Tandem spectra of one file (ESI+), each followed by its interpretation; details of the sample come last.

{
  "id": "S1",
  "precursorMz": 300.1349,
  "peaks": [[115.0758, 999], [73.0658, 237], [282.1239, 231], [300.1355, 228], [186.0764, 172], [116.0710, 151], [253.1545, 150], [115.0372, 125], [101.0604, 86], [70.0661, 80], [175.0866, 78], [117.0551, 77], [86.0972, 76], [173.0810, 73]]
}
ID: Formula candidates: C14H23NO4P+ 0.53; C16H18N3O3+ 0.43. Top candidate: [M+H]+ of C14H22NO4P. Assuming C14H23NO4P+: peaks explained: 86.0972 C5H12N+, 73.0658 C4H9O+, 70.0661 C4H8N+. tR 4.0 min.

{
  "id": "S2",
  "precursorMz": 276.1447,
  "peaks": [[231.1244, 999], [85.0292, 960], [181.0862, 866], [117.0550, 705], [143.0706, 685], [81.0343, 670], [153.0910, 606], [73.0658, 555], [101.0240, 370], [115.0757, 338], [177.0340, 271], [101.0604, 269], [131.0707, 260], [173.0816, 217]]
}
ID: Formula candidates: C12H22NO6+ 0.58. Assuming C12H22NO6+: main product ions: 231.1244 C11H19O5+, 181.0862 C10H13O3+, 173.0816 C8H13O4+, 153.0910 C9H13O2+, 131.0707 C6H11O3+, 117.0550 C5H9O3+, 115.0757 C6H11O2+, 101.0604 C5H9O2+, 101.0240 C4H5O3+, 85.0292 C4H5O2+, 81.0343 C5H5O+, 73.0658 C4H9O+. Losses from the precursor: CH3NO to 231.1244, C8H13NO5 to 73.0658. tR 4.0 min.

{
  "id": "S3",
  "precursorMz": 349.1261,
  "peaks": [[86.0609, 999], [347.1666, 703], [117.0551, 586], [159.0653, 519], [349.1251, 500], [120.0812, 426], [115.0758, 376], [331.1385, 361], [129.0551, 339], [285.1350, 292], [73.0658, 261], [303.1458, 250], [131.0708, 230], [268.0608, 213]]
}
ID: Small ions: 131.0708 C6H11O3+, 129.0551 C6H9O3+, 120.0812 C8H10N+, 117.0551 C5H9O3+, 115.0758 C6H11O2+, 86.0609 C4H8NO+. Often a marker: 120.0812 (phenylalanine immonium); isomers are possible. tR 4.0 min.

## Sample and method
Organism: Fusarium fujikuroi
Mass spectrometer: Q Exactive
Study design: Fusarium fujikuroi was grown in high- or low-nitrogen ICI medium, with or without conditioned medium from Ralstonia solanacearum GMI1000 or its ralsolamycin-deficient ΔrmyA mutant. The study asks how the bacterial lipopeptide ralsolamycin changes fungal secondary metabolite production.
Material: culture extract
Treatment: unconditioned medium control
Medium: high-nitrogen ICI medium (60 mM NH4NO3)
Project: Fusarium
Tags: Co-Culture 10% ICI 100% ICI
Accession: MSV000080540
